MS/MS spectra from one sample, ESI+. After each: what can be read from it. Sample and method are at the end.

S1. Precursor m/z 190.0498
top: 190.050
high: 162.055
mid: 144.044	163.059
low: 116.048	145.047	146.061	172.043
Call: Tentatively Kynurenic acid, O=C(O)c1cc(=O)c2ccccc2[nH]1 (C10H7NO3, [M+H]+). Class: Quinolines and derivatives. Estimated probability 0.69. Eluted at 175 s.
Candidates for C10H7NO3 [M+H]+, with the chance of each: Kynurenic acid, O=C(O)c1cc(=O)c2ccccc2[nH]1 0.69; 8-hydroxy-2-quinolinecarboxylic acid, O=C(O)c1ccc2cccc(O)c2n1 0.05; something else 0.26
Peaks: m/z 144.044 C9H6NO+; m/z 162.055 C9H8NO2+; m/z 190.050 precursor

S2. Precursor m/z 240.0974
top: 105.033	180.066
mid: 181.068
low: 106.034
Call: Best ion formula, uncertain: C10H14N3O4+. Estimated probability 0.58. Eluted at 175 s.
Candidates for C10H10N2O4 [M+NH4]+, with the chance of each: NC(=O)OC(=O)CNC(=O)c1ccccc1 (in silico) 0.13; something else 0.87
Peaks: m/z 105.033 C7H5O+; m/z 180.066 C9H10NO3+

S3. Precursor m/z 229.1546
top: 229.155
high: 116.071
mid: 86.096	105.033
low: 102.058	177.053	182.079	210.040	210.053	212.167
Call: Best ion formula, uncertain: C11H21N2O3+. Class: Carboxylic acids and derivatives. Estimated probability 0.58. Eluted at 176 s.
Candidates for C11H20N2O3 [M+H]+, with the chance of each: H-Ile-Pro-OH, CCC(C)C(N)C(=O)N1CCCC1C(=O)O 0.12; something else 0.88
Peaks: m/z 86.096 C5H12N+; m/z 105.033 C7H5O+; m/z 116.071 C5H10NO2+; m/z 229.155 precursor

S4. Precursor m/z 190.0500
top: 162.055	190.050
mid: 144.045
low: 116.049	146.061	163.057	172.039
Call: Tentatively Kynurenic acid, O=C(O)c1cc(=O)c2ccccc2[nH]1 (C10H7NO3, [M+H]+). Class: Quinolines and derivatives. Estimated probability 0.68. Eluted at 177 s.
Candidates for C10H7NO3 [M+H]+, with the chance of each: Kynurenic acid, O=C(O)c1cc(=O)c2ccccc2[nH]1 0.68; 8-hydroxy-2-quinolinecarboxylic acid, O=C(O)c1ccc2cccc(O)c2n1 0.05; something else 0.27
Peaks: m/z 144.045 C9H6NO+; m/z 146.061 C9H8NO+; m/z 162.055 C9H8NO2+; m/z 172.039 C10H6NO2+; m/z 190.050 precursor

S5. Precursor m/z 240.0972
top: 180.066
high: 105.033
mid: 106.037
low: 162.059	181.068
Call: Best ion formula, uncertain: C10H14N3O4+. Estimated probability 0.58. Eluted at 177 s.
Candidates for C10H10N2O4 [M+NH4]+, with the chance of each: NC(=O)OC(=O)CNC(=O)c1ccccc1 (in silico) 0.13; something else 0.87
Peaks: m/z 105.033 C7H5O+; m/z 180.066 C9H10NO3+

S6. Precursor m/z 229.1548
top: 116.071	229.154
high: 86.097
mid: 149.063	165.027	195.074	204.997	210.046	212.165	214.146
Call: Best ion formula, uncertain: C11H21N2O3+. Class: Carboxylic acids and derivatives. Estimated probability 0.57. Eluted at 178 s.
Candidates for C11H20N2O3 [M+H]+, with the chance of each: H-Ile-Pro-OH, CCC(C)C(N)C(=O)N1CCCC1C(=O)O 0.15; Leucylproline, CC(C)CC(N)C(=O)N1CCCC1C(=O)O 0.04; something else 0.81
Peaks: m/z 86.097 C5H12N+; m/z 116.071 C5H10NO2+; m/z 229.154 precursor

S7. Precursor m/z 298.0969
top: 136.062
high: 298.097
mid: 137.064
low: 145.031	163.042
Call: Tentatively 5'-methylthioadenosine, CSCC1OC(n2cnc3c(N)ncnc32)C(O)C1O (C11H15N5O3S, [M+H]+). Class: 5'-deoxyribonucleosides. Estimated probability 0.50. Eluted at 180 s.
Candidates for C11H15N5O3S [M+H]+, with the chance of each: 5'-methylthioadenosine, CSCC1OC(n2cnc3c(N)ncnc32)C(O)C1O 0.50; something else 0.50
Peaks: m/z 136.062 C5H6N5+; m/z 163.042 C6H11O3S+; m/z 298.097 precursor

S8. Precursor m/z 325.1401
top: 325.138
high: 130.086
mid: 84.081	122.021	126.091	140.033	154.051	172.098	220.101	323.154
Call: Low-mass fragments fit 84.081 C5H10N+. Commonly read as 84.081 (lysine or pipecolate immonium), though other structures fit. Candidate ion formulas, none certain: C15H21N2O6+ 0.30. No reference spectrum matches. Eluted at 181 s.

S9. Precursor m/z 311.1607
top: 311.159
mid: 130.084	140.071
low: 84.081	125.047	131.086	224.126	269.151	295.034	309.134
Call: Best ion formula, uncertain: C15H23N2O5+. The call may need more than this one scan. Estimated probability 0.51. Eluted at 182 s.
Peaks: m/z 84.081 C5H10N+; m/z 140.071 C7H10NO2+; m/z 269.151 C13H21N2O4+; m/z 311.159 precursor

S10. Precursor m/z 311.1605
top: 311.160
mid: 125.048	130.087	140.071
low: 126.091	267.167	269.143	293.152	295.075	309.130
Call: Best ion formula, uncertain: C15H23N2O5+. Estimated probability 0.70. Eluted at 182 s.
Peaks: m/z 126.091 C7H12NO+; m/z 130.087 C6H12NO2+; m/z 140.071 C7H10NO2+; m/z 293.152 C15H21N2O4+; m/z 311.160 precursor

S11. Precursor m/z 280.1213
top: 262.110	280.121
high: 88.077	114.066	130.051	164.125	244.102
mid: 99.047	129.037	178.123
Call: Neutral losses: H2O to 262.110. Candidate ion formulas, none certain: C11H22NO5S+ 0.25. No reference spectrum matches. Eluted at 183 s.

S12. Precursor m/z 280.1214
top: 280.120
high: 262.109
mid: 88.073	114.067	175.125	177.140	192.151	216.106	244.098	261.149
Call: Neutral losses: H2O to 262.109, CH2O2 + H2O to 216.106. Formula: undetermined. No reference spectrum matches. Eluted at 184 s.

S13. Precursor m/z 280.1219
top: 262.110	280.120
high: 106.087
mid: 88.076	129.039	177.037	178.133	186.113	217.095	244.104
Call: Neutral losses: H2O to 262.110. Low-mass fragments fit 106.087 C4H12NO2+, 88.076 C4H10NO+. Formula: undetermined. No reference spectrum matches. Eluted at 185 s.

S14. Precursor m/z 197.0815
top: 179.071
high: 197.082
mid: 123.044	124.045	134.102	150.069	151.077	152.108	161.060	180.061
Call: C10H13O4+; most likely C10H12O4 as [M+H]+. No structure assigned. Estimated probability 0.87. Eluted at 185 s.
Peaks: m/z 123.044 C7H7O2+; m/z 151.077 C9H11O2+; m/z 161.060 C10H9O2+; m/z 179.071 C10H11O3+; m/z 197.082 precursor

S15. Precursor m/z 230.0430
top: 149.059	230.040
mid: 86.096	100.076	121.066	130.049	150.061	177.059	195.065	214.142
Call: Low-mass fragments fit 121.066 C8H9O+. Candidate ion formulas, none certain: C5H13NO7P+ 0.09. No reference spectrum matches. Eluted at 186 s.

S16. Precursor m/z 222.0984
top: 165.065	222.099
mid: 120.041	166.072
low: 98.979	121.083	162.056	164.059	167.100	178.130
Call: C9H12N5O2+; most likely C9H11N5O2 as [M+H]+. No structure assigned. Estimated probability 0.82. Eluted at 187 s.
Peaks: m/z 165.065 C8H9N2O2+; m/z 222.099 precursor

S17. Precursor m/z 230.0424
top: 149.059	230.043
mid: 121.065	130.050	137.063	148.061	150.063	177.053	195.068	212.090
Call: C10H9NNaO4+; most likely C10H9NO4 as [M+Na]+. No structure assigned. This ion alone may not settle the call. Estimated probability 0.82. Eluted at 188 s.
Peaks: m/z 121.065 C8H9O+; m/z 149.059 C9H9O2+; m/z 230.043 precursor

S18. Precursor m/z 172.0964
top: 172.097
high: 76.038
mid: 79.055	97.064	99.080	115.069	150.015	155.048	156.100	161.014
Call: C8H14NO3+; most likely C8H13NO3 as [M+H]+. No structure assigned. Eluted at 188 s.

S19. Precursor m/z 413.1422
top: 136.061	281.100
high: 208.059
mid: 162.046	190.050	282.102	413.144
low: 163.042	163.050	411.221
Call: [M+H]+ of C15H20N6O8; probably N6-Threonylcarbamoyladenosine, CC(O)C(NC(=O)Nc1ncnc2c1ncn2C1OC(CO)C(O)C1O)C(=O)O or a near isomer. Class: Purine nucleosides. Estimated probability 0.87. Eluted at 188 s.
Candidates for C15H20N6O8 [M+H]+, with the chance of each: N6-Threonylcarbamoyladenosine, CC(O)C(NC(=O)Nc1ncnc2c1ncn2C1OC(CO)C(O)C1O)C(=O)O 0.40; something else 0.60
Peaks: m/z 190.050 C10H8NO3+; m/z 281.100 C10H13N6O4+; m/z 413.144 precursor

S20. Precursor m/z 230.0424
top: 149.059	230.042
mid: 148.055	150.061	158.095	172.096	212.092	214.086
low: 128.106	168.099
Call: C10H9NNaO4+; most likely C10H9NO4 as [M+Na]+. No structure assigned. This ion alone may not settle the call. Estimated probability 0.81. Eluted at 189 s.
Peaks: m/z 149.059 C9H9O2+; m/z 230.042 precursor

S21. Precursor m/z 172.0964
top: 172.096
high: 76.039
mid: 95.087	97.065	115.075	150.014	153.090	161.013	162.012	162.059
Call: C8H14NO3+; most likely C8H13NO3 as [M+H]+. No structure assigned. Eluted at 189 s.

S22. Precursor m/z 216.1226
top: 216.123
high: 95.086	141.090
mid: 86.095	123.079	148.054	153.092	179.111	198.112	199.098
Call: C10H18NO4+; most likely C10H17NO4 as [M+H]+. No structure assigned. Eluted at 189 s.

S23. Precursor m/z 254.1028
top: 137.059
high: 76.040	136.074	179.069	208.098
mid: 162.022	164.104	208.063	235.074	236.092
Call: C12H16NO5+; most likely C12H15NO5 as [M+H]+. No structure assigned. Estimated probability 0.77. Eluted at 190 s.
Peaks: m/z 76.040 C2H6NO2+; m/z 137.059 C8H9O2+; m/z 179.069 C10H11O3+; m/z 208.098 C11H14NO3+; m/z 236.092 C12H14NO4+

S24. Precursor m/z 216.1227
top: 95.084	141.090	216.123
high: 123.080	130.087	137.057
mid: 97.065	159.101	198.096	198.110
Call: C10H18NO4+; most likely C10H17NO4 as [M+H]+. No structure assigned. Eluted at 191 s.

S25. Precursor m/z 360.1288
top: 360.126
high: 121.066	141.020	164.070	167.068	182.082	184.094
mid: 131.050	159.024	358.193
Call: Low-mass fragments fit 121.066 C8H9O+. Formula: undetermined. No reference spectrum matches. Eluted at 191 s.

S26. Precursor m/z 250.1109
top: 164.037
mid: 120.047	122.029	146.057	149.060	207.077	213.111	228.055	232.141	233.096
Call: Best ion formula, uncertain: C10H20NO4S+. Estimated probability 0.54. Eluted at 192 s.
Peaks: m/z 120.047 C4H10NOS+; m/z 149.060 C9H9O2+; m/z 164.037 C5H10NO3S+

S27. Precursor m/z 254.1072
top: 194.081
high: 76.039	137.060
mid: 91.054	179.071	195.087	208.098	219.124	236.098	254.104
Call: Low-mass fragments fit 91.054 C7H7+, 76.039 C2H6NO2+. Commonly read as 91.054 (benzyl or tropylium), though other structures fit. Formula: undetermined. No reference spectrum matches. Eluted at 194 s.

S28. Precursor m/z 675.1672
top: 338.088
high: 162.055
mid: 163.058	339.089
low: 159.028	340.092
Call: Best ion formula, uncertain: C30H31N2O16+. Estimated probability 0.67. Eluted at 197 s.
Peaks: m/z 162.055 C9H8NO2+; m/z 338.088 C15H16NO8+

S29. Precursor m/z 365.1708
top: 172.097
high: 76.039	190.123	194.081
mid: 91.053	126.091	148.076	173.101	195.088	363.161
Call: Candidate ion formulas, none certain: C18H25N2O6+ 0.73. Top candidate: [M+H]+ of C18H24N2O6. If C18H25N2O6+: main product ions: 195.088 C7H15O6+, 194.081 C10H12NO3+, 190.123 C12H16NO+, 172.097 C8H14NO3+, 148.076 C9H10NO+, 126.091 C7H12NO+, 91.053 C7H7+, 76.039 C2H6NO2+. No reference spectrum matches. Eluted at 198 s.

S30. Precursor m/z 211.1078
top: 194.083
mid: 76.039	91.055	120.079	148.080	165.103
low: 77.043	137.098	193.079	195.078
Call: C10H15N2O3+; most likely C10H14N2O3 as [M+H]+. No structure assigned. Estimated probability 0.90. Eluted at 199 s.
Peaks: m/z 76.039 C2H6NO2+; m/z 91.055 C7H7+; m/z 165.103 C9H13N2O+; m/z 194.083 C10H12NO3+

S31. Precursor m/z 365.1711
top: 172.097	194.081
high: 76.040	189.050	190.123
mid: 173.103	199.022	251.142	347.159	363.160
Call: Best ion formula, uncertain: C18H25N2O6+. Estimated probability 0.66. Eluted at 199 s.
Peaks: m/z 76.040 C2H6NO2+; m/z 172.097 C8H14NO3+; m/z 189.050 C6H9N2O5+; m/z 190.123 C12H16NO+; m/z 194.081 C10H12NO3+; m/z 199.022 C8H7O6+; m/z 347.159 C18H23N2O5+

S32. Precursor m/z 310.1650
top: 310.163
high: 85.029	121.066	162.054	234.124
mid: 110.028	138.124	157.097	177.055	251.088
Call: Low-mass fragments fit 85.029 C4H5O2+. Formula: undetermined. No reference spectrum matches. Eluted at 201 s.

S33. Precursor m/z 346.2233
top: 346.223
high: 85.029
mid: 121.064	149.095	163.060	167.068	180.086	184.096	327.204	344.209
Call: Candidate ion formulas, none certain: C17H32NO6+ 0.86. Top candidate: [M+H]+ of C17H31NO6. If C17H32NO6+: assigned ions: 184.096 C9H14NO3+, 180.086 C6H14NO5+, 163.060 C6H11O5+, 149.095 C10H13O+, 121.064 C8H9O+, 85.029 C4H5O2+. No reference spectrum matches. Eluted at 202 s.

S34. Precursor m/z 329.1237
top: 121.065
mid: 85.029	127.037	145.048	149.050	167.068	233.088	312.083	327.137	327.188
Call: C15H21O8+; most likely C15H20O8 as [M+H]+. No structure assigned. Estimated probability 0.80. Eluted at 202 s.
Peaks: m/z 85.029 C4H5O2+; m/z 121.065 C8H9O+; m/z 145.048 C6H9O4+

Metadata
Organism: Mus musculus
MS platform: Bruker impact HD (Q-TOF)
Preparation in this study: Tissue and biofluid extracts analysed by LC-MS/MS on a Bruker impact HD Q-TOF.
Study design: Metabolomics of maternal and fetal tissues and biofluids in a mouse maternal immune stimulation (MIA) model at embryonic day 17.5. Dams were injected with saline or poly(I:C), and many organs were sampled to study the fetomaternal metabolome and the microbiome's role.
Material: urine
Time: embryonic day 17.5
Treatment: poly(I:C) (maternal immune stimulation)
Dataset: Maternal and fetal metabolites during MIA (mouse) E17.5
